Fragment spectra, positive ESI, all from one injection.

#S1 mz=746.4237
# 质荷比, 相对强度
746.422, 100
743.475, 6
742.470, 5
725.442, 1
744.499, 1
Best ion formula, uncertain: C32H66NaO17+. What was isolated is the M+1 isotope of that ion. tR 3.3 min.

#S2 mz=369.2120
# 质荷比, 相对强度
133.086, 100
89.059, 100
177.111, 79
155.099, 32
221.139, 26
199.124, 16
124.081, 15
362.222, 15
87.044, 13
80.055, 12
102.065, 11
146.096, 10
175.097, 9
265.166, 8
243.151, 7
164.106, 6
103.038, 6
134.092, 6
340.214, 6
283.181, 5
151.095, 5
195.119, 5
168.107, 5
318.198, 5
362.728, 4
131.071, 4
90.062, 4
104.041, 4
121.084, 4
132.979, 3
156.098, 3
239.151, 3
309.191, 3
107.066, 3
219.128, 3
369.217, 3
Probably not a sample metabolite as such: magnesium adduct ion, MgC15H36NO5Cl+. (p = 0.52). tR 3.3 min.

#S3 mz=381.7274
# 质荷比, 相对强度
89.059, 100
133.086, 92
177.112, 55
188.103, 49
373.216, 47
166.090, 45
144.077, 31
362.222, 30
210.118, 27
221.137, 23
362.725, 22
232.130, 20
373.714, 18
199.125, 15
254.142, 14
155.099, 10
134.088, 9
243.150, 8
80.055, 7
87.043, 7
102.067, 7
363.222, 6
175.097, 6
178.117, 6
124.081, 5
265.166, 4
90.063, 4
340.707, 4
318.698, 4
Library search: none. No formula scored well. By mass alone: 89.059 C4H9O2+, 87.043 C4H7O2+. tR 3.3 min.

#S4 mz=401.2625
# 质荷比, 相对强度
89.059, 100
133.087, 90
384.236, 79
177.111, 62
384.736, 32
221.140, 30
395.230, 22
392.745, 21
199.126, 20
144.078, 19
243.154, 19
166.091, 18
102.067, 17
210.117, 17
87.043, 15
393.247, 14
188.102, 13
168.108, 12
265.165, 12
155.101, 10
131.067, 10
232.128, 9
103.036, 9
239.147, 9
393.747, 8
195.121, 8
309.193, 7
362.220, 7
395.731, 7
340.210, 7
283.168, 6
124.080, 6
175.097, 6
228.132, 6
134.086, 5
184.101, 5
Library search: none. No formula scored well. Losses from the precursor: NH3 to 384.236. By mass alone: 89.059 C4H9O2+, 87.043 C4H7O2+. tR 3.3 min.

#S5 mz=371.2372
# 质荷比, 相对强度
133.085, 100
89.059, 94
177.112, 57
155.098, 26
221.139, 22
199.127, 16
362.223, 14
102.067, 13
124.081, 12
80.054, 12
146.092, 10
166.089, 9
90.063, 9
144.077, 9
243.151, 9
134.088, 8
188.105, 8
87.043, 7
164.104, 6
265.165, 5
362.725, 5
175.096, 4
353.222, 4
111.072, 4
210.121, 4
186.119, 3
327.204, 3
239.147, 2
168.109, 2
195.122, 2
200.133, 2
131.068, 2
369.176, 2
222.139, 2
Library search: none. No formula scored well. By mass alone: 146.092 C5H12N3O2+, 89.059 C4H9O2+, 87.043 C4H7O2+. tR 3.3 min.

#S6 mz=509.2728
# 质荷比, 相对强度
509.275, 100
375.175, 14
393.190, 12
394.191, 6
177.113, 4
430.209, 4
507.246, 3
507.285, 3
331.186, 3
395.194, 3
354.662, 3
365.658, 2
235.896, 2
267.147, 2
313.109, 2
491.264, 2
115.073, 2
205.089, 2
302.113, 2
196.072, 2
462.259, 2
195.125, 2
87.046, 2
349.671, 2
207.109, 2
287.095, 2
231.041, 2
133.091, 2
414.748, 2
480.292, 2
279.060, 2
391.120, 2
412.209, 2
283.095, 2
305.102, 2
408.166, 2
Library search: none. No formula scored well. tR 3.3 min.

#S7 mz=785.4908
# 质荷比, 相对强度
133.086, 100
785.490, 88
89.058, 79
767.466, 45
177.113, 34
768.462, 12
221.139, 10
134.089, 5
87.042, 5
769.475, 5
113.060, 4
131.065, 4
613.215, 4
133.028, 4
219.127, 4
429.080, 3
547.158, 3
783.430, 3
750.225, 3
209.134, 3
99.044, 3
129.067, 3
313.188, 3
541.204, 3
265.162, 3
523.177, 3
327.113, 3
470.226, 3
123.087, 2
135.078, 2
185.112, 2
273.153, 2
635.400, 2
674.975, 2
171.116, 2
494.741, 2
Best ion formula, uncertain: C34H74NO18+. What was isolated is the M+1 isotope of that ion. (p = 0.62). tR 3.3 min.

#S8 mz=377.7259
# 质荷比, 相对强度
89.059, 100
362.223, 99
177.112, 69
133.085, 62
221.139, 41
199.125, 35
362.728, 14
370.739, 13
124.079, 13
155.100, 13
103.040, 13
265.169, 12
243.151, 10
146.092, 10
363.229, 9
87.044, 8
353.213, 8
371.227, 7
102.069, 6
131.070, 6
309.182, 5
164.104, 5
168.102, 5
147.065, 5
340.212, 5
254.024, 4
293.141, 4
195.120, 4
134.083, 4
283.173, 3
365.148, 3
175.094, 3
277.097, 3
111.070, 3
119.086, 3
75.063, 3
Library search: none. No formula scored well. By mass alone: 131.070 C6H11O3+, 103.040 C4H7O3+, 89.059 C4H9O2+, 87.044 C4H7O2+. tR 3.3 min.

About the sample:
Species: Homo sapiens
Instrument: maXis
Study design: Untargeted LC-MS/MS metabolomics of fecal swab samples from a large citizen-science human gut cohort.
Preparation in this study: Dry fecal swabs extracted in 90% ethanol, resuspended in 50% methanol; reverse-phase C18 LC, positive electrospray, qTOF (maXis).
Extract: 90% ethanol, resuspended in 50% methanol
Material: feces
Title: AmericanGut3K dataset
MassIVE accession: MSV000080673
